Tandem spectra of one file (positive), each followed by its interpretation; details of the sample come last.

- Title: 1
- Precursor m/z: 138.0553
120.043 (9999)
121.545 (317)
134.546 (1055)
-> Ion formula C7H8NO2+; adduct and structure open. A better scan would help confirm this. Retention 1.2 min.

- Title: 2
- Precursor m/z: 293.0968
86.095 (717)
87.044 (791) (C4H7O2+)
103.038 (3859) (C4H7O3+ (loss of C10H10N2S))
116.961 (1286)
136.825 (622)
140.030 (1382) (C7H8OS+•)
145.028 (1402) (C9H5O2+ (loss of C5H12N2OS))
146.057 (675)
147.040 (717)
153.030 (1308) (C6H5N2O3+ (loss of C8H12S))
154.007 (633)
154.029 (9999)
155.032 (812)
163.030 (1044)
166.039 (685)
167.037 (2447)
169.052 (654)
172.078 (665)
176.041 (2131) (C9H8N2S+•)
178.999 (918)
188.167 (580)
189.052 (4526)
190.050 (1066) (C10H8NO3+ (loss of C4H9NS))
211.064 (4936) (C13H9NO2+•)
212.066 (749)
218.992 (707)
229.036 (633)
233.074 (992) (C12H13N2OS+ (loss of C2H4O2))
249.041 (865)
250.176 (601)
264.094 (833)
-> [M+H]+ of C14H16N2O3S; a weak lead is Monastrol, CCOC(=O)C1=C(C)NC(=S)NC1c1cccc(O)c1 or something close to it. Confidence 0.53. Retention 2.3 min.

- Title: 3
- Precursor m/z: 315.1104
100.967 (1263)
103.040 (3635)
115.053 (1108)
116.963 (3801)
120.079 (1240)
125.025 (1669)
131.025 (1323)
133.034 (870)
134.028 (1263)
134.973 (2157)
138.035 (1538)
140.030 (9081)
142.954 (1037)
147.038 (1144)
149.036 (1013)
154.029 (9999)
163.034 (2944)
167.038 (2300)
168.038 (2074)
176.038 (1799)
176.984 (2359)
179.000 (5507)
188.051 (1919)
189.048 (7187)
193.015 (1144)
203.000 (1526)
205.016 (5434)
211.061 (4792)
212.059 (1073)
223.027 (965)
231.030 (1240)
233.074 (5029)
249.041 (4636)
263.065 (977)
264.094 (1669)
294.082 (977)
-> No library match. No formula scored well. Fragments with one fitting formula: 103.040 C4H7O3+. Retention 2.3 min.

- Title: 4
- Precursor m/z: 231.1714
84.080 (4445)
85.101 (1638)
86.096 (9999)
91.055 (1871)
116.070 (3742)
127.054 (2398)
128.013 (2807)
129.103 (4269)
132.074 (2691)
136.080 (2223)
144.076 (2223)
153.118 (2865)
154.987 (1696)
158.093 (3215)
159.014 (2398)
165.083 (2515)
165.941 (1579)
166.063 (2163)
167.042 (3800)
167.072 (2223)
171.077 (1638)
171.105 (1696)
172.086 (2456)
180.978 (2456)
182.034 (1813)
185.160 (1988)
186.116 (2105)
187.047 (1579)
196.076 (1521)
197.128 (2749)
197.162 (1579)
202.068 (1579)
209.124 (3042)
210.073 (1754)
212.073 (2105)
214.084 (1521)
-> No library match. No formula scored well. Fragments with one fitting formula: 116.070 C5H10NO2+, 85.101 C6H13+, 84.080 C5H10N+. Retention 0.6 min.

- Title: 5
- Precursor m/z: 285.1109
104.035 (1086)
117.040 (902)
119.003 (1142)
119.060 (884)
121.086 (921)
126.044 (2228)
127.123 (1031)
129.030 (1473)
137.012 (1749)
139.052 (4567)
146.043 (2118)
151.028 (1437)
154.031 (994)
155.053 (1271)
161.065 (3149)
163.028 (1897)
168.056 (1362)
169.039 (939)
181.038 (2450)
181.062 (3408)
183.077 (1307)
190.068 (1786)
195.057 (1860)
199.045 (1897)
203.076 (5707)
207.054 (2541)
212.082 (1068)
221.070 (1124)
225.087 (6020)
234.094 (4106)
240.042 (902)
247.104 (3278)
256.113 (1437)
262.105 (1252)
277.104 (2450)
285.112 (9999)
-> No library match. No formula scored well. Losses from the precursor: C6H10O4 to 139.052. Fragments with one fitting formula: 127.123 C7H15N2+, 121.086 C5H13O3+, 104.035 C3H6NO3+. Retention 2.3 min.

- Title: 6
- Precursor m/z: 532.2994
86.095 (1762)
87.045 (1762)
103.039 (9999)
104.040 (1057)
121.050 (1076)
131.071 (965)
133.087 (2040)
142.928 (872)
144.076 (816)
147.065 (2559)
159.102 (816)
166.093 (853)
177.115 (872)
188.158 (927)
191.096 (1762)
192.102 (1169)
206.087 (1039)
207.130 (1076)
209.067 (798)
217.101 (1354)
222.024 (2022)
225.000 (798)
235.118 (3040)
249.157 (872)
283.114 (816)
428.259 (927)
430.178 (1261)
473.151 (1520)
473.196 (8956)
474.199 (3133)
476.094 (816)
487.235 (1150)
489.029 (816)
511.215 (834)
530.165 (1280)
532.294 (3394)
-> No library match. No formula scored well. Fragments with one fitting formula: 144.076 C5H10N3O2+, 131.071 C6H11O3+, 103.039 C4H7O3+, 87.045 C4H7O2+. Retention 1.9 min.

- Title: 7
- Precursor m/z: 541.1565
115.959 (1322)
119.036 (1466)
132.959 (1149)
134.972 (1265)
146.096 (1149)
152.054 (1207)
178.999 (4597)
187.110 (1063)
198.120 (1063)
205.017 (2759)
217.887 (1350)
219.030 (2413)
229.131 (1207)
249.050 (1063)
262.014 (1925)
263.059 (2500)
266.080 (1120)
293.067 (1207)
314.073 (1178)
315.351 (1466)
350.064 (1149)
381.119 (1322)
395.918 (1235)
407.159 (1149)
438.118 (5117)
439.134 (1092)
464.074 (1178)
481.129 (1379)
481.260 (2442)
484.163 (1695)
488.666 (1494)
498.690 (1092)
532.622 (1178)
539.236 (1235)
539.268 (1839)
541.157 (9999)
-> Ion formula probably C24H29O14+. Retention 1.8 min.

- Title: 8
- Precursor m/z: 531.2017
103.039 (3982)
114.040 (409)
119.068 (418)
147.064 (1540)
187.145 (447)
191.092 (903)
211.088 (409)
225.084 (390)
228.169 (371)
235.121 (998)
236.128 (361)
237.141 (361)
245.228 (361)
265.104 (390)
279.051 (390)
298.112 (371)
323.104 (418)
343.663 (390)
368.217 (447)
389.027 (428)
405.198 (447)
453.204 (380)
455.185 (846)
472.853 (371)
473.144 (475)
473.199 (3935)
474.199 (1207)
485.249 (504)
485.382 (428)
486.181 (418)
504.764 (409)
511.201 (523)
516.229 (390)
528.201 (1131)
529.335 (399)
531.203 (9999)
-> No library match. No formula scored well. Losses from the precursor: CH3NO to 486.181. Fragments with one fitting formula: 103.039 C4H7O3+. Retention 1.8 min.

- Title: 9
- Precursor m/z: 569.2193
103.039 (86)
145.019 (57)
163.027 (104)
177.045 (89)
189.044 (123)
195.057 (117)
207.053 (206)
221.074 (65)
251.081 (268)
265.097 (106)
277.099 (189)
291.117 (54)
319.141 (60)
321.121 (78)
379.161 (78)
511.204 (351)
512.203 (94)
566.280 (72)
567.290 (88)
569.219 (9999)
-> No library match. Candidate ion formulas, none certain: C32H35ClN2NaO4+, score 0.16. Fragments with one fitting formula: 103.039 C4H7O3+. Retention 2.2 min.

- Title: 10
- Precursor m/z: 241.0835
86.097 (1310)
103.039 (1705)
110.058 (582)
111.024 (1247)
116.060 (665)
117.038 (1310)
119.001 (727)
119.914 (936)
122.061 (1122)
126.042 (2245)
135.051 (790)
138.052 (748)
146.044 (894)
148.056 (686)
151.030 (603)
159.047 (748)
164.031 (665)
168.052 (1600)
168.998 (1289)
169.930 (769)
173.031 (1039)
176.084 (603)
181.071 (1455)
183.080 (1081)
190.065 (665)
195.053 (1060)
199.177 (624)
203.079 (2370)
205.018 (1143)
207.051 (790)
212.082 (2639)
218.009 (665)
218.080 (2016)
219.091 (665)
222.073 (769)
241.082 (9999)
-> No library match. No formula scored well. Fragments with one fitting formula: 122.061 C7H8NO+, 103.039 C4H7O3+, 86.097 C5H12N+. Retention 1.2 min.

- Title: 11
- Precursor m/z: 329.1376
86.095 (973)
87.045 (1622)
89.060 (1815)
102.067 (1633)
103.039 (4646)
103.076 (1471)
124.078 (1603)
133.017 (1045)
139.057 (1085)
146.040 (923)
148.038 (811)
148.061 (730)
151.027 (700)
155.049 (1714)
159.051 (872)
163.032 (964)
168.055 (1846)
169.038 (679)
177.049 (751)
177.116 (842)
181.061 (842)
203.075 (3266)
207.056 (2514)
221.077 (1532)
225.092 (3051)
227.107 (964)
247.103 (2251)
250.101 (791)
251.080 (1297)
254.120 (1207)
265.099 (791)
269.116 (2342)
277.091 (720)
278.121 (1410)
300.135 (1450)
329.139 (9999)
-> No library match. No formula scored well. Losses from the precursor: C2H4O2 to 269.116. Fragments with one fitting formula: 103.039 C4H7O3+, 89.060 C4H9O2+, 87.045 C4H7O2+. Retention 2.4 min.

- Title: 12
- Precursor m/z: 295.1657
84.043 (1288)
86.096 (9999) (C5H12N+)
101.057 (901)
102.054 (1416)
114.063 (965)
120.081 (6908) (C8H10N+ (loss of C7H13NO4))
129.100 (987)
132.076 (987)
133.054 (944)
133.076 (1073) (C8H9N2+ (loss of C7H14O4))
136.076 (5063) (C8H10NO+ (loss of C7H13NO3))
137.102 (858)
147.082 (965)
155.083 (794)
156.074 (1716)
165.056 (1288) (C9H9O3+ (loss of C6H14N2O))
166.086 (3862) (C9H12NO2+ (loss of C6H11NO2))
175.121 (794)
178.122 (815) (C11H16NO+ (loss of C4H7NO3))
187.076 (794) (C12H11O2+ (loss of C3H12N2O2))
191.976 (858)
195.064 (815)
195.090 (858)
195.116 (1910)
201.164 (965)
206.081 (987) (C11H12NO3+ (loss of C4H11NO))
231.115 (1910) (C13H15N2O2+ (loss of C2H8O2))
234.123 (1244)
246.086 (1094)
276.143 (1030)
277.121 (1653)
277.156 (1395) (C15H21N2O3+ (loss of H2O))
278.122 (1202)
284.175 (837)
290.023 (858)
295.167 (8027) (C15H23N2O4+ precursor)
-> C15H23N2O4+; most likely C15H22N2O4 as [M+H]+. No structure assigned. Confidence 0.82. Retention 0.7 min.

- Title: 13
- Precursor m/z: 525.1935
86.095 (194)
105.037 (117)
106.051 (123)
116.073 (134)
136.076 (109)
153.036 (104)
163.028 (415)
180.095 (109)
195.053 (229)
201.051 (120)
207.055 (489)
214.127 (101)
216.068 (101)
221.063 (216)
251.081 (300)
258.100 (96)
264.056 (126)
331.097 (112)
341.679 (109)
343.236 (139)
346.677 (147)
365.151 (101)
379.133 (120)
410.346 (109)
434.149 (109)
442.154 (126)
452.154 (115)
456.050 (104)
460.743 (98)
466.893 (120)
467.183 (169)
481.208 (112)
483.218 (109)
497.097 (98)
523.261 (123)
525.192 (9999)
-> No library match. No formula scored well. Losses from the precursor: C6H10O4 to 379.133. Fragments with one fitting formula: 106.051 C3H8NO3+. Retention 1.8 min.

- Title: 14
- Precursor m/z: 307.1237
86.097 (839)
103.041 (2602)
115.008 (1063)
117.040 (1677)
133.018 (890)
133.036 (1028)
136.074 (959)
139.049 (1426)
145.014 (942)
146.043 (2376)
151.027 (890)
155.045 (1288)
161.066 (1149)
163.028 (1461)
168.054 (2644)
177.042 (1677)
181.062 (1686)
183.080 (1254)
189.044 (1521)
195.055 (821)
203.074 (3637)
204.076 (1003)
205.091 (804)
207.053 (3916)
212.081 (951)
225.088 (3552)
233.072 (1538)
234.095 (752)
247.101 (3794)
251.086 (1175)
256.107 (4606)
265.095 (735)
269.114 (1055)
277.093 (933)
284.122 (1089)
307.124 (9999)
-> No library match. No formula scored well. Losses from the precursor: C2H4O2 to 247.101, C6H10O4 to 161.066. Fragments with one fitting formula: 155.045 C6H7N2O3+, 145.014 C5H5O5+, 86.097 C5H12N+. Retention 2.3 min.

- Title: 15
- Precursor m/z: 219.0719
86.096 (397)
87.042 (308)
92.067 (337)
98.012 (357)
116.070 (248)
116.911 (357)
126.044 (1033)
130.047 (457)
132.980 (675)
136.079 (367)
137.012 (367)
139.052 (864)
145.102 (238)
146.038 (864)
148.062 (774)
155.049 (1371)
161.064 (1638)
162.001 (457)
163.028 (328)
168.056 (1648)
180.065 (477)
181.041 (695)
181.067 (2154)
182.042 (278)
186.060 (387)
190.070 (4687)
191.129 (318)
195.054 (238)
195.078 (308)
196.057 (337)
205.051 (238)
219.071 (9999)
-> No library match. No formula scored well. Fragments with one fitting formula: 145.102 C11H13+, 116.070 C5H10NO2+. Retention 0.9 min.

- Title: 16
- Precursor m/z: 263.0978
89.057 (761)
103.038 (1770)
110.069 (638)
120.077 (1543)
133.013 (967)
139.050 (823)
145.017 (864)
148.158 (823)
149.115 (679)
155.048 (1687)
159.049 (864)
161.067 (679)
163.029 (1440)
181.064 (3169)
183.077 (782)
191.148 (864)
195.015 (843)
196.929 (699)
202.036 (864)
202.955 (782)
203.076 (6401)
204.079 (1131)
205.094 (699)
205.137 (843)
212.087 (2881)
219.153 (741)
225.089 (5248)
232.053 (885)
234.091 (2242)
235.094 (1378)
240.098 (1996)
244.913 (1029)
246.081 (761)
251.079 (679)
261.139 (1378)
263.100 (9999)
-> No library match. No formula scored well. Losses from the precursor: C2H4O2 to 203.076. Retention 1.7 min.

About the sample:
Source: Homo sapiens
Instrument: maXis
Preparation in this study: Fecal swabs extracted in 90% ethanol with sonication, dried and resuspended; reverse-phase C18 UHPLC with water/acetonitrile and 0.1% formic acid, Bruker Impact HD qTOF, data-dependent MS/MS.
Extract: 90% ethanol
Material: feces (swab extract)
Project: AMG 500 09202016
Tags: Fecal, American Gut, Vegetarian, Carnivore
